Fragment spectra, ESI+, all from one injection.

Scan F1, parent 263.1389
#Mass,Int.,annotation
81.034,0.019,C5H5O+
81.071,0.021,C6H9+
83.050,0.026,C5H7O+
85.029,0.021,C4H5O2+
93.071,0.018,C7H9+
95.050,0.034,C6H7O+
97.029,0.021,C5H5O2+
97.066,0.019,C6H9O+
107.050,0.020,C7H7O+
111.045,0.035,C6H7O2+
121.029,0.024,C7H5O2+
135.081,0.020,C9H11O+
139.039,0.019,C7H7O3+
153.055,0.021,C8H9O3+
217.134,0.023,C13H17N2O+
219.114,0.019,C12H15N2O2+
219.149,0.032,C13H19N2O+
231.114,0.054,C13H15N2O2+
245.093,0.030,
245.129,0.151,C14H17N2O2+
246.113,0.018,C14H16NO3+
263.140,1.000,precursor
What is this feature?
Best ion formula, uncertain: C14H19N2O3+. This scan alone may not settle the call. Eluted at 1.9 min.

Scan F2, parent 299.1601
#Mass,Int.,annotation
110.060,0.036,C6H8NO+
111.044,0.036,C6H7O2+
124.076,0.034,C7H10NO+
149.097,0.033,C10H13O+
161.096,0.031,
175.112,0.033,C12H15O+
178.123,0.035,C11H16NO+
182.081,0.034,C9H12NO3+
185.092,0.099,C8H13N2O3+
225.123,0.040,C11H17N2O3+
236.093,0.040,C12H14NO4+
251.139,0.030,C13H19N2O3+
253.117,0.067,
255.097,0.184,
264.087,0.039,
264.123,0.031,C14H18NO4+
276.140,0.035,
281.114,0.091,
281.150,0.078,C14H21N2O4+
282.137,0.040,
284.137,0.109,C13H20N2O5+•
299.162,1.000,precursor
Identity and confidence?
C14H23N2O5+; most likely C14H22N2O5 as [M+H]+. No structure assigned. Eluted at 2.2 min.

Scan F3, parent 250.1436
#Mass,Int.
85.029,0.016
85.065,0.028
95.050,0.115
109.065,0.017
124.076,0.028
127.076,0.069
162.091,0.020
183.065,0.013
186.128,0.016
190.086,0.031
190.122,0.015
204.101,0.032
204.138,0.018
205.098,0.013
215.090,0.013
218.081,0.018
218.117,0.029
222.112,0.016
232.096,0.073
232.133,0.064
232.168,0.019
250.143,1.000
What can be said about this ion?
Best ion formula, uncertain: C14H20NO3+. Possibly formed in the source. Eluted at 3.1 min.

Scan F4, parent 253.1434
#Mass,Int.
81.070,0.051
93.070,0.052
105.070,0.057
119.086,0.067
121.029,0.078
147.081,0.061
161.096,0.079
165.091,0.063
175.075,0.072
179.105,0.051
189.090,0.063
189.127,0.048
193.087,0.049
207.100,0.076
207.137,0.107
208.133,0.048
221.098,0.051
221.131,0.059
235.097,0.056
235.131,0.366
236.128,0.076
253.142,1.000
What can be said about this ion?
Small ions: 119.086 C9H11+, 105.070 C8H9+, 93.070 C7H9+, 81.070 C6H9+. Eluted at 3.9 min.

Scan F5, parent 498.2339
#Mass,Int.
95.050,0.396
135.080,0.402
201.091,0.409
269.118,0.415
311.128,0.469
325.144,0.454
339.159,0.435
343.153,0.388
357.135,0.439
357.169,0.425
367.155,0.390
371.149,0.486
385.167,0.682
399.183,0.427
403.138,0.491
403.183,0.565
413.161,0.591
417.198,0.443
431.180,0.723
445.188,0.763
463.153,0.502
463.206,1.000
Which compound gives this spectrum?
Ion formula C24H36NO10+; adduct and structure open. Eluted at 6.2 min.

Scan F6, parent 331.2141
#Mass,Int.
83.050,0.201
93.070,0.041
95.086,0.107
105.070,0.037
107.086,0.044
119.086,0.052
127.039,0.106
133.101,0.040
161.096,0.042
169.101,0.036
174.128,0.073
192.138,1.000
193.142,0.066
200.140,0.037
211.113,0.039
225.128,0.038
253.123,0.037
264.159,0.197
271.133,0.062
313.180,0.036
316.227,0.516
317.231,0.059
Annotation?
Small ions: 174.128 C12H16N+, 127.039 C6H7O3+, 119.086 C9H11+, 95.086 C7H11+, 83.050 C5H7O+. Eluted at 8.2 min.

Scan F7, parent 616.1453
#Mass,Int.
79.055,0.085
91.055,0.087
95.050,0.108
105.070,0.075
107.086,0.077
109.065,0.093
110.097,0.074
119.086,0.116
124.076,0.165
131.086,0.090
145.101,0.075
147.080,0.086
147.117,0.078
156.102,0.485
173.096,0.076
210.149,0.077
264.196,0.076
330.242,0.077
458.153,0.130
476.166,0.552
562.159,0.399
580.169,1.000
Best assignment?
Losses from the precursor: HCl to 580.169. Small ions: 156.102 C8H14NO2+, 147.117 C11H15+, 145.101 C11H13+, 131.086 C10H11+, 124.076 C7H10NO+, 119.086 C9H11+, 110.097 C7H12N+, 109.065 C7H9O+, 107.086 C8H11+, 105.070 C8H9+, 95.050 C6H7O+, 91.055 C7H7+, 79.055 C6H7+. Eluted at 9.3 min.

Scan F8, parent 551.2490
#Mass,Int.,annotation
79.055,0.227,C6H7+
81.071,0.213,C6H9+
91.055,0.279,C7H7+
93.070,0.250,C7H9+
95.086,0.113,C7H11+
105.070,0.249,C8H9+
107.086,0.146,C8H11+
117.070,0.208,C9H9+
119.086,0.208,C9H11+
121.101,0.101,C9H13+
129.070,0.171,C10H9+
131.086,0.210,C10H11+
133.101,0.177,C10H13+
143.086,0.124,C11H11+
145.101,0.145,C11H13+
147.080,0.084,C10H11O+
157.101,0.120,C12H13+
159.117,0.084,C12H15+
169.101,0.142,C13H13+
171.117,0.098,C13H15+
325.235,1.000,C17H34NaO4+
551.246,0.208,precursor
Which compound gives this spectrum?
Tentatively the lipid SQMG 14:0 (C23H44O11S, [M+Na]+). Eluted at 9.7 min.

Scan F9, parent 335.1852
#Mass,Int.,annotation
81.070,0.397,C6H9+
95.086,0.415,C7H11+
105.070,0.393,C8H9+
107.086,0.513,C8H11+
119.086,0.530,C9H11+
121.102,0.462,C9H13+
133.101,0.438,C10H13+
145.101,0.515,C11H13+
159.117,0.486,C12H15+
173.133,0.428,C13H17+
197.133,0.435,C15H17+
201.127,0.436,C14H17O+
215.143,0.722,C15H19O+
243.138,0.693,
257.154,0.603,C17H21O2+
261.149,0.578,C16H21O3+
275.164,0.487,C17H23O3+
285.149,0.391,C18H21O3+
285.185,0.514,
303.160,0.675,C18H23O4+
317.210,1.000,
335.185,0.550,precursor
Which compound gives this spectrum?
Ion formula C19H27O5+; adduct and structure open. Eluted at 9.8 min.

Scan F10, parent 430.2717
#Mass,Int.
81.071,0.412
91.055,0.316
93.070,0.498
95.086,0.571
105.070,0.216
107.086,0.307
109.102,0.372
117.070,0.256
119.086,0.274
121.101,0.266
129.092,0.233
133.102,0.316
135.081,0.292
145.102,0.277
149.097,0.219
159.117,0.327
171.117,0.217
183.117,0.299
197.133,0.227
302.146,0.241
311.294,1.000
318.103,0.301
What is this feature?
Small ions: 171.117 C13H15+, 159.117 C12H15+, 149.097 C10H13O+, 145.102 C11H13+, 135.081 C9H11O+, 133.102 C10H13+, 129.092 C7H13O2+, 121.101 C9H13+, 119.086 C9H11+, 117.070 C9H9+, 109.102 C8H13+, 107.086 C8H11+, 105.070 C8H9+, 95.086 C7H11+, 93.070 C7H9+, 91.055 C7H7+, 81.071 C6H9+. Eluted at 11.0 min.

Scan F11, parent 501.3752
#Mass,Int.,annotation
81.070,0.093,C6H9+
84.027,0.052,
93.070,0.074,C7H9+
95.086,0.133,C7H11+
97.102,0.068,C7H13+
109.101,0.091,C8H13+
121.102,0.118,C9H13+
123.117,0.090,C9H15+
133.101,0.068,C10H13+
164.941,0.062,
172.103,0.058,
215.985,0.059,
501.378,1.000,precursor
What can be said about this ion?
C26H54NaO7+; most likely C26H54O7 as [M+Na]+. No structure assigned. Another ion of the same compound would help confirm this. Eluted at 11.3 min.

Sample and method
Source given for the study: environmental samples
Acquired on: Q Exactive
Extract: solid-phase extraction, PPL cartridge
Material: seawater dissolved organic matter
Setting: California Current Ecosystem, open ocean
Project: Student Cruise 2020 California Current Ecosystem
